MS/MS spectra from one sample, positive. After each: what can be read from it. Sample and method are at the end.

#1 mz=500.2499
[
60.045 | 100 [C2H6NO+]
482.238 | 73 [C24H36NO9+ (H2O lost)]
500.250 | 49 [C24H38NO10+ precursor]
90.056 | 47 [C3H8NO2+]
428.206 | 36 [C24H30NO6+ (H8O4 lost)]
132.066 | 32 [C5H10NO3+]
387.181 | 31 [C22H27O6+]
438.212 | 24 [C22H32NO8+ (C2H6O2 lost)]
446.219 | 14 [C24H32NO7+ (3 H2O lost)]
333.651 | 11
]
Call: Tentative composition C24H38NO10+. (p = 0.51). Observed at 252 s.

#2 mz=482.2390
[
482.238 | 100 [C24H36NO9+ precursor]
60.045 | 91
132.066 | 33
90.056 | 32
428.208 | 20 [C24H30NO6+ (3 H2O lost)]
387.180 | 19 [C22H27O6+ (C2H9NO3 lost)]
277.061 | 17
313.145 | 7
333.661 | 5
367.151 | 4
]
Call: Tentative composition C24H36NO9+. This scan alone may not settle the call. (p = 0.88). Observed at 254 s.

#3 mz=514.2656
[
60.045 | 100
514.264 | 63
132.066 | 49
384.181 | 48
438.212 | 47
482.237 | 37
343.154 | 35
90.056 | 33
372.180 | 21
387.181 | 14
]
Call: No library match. No formula scored well. Small ions: 132.066 C5H10NO3+, 90.056 C3H8NO2+, 60.045 C2H6NO+. Observed at 253 s.

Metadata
Organism or sample type: Lobelia cardinalis
MS platform: Orbitrap Fusion
Material: flower
Setting: botanical garden, adult live plants
Project: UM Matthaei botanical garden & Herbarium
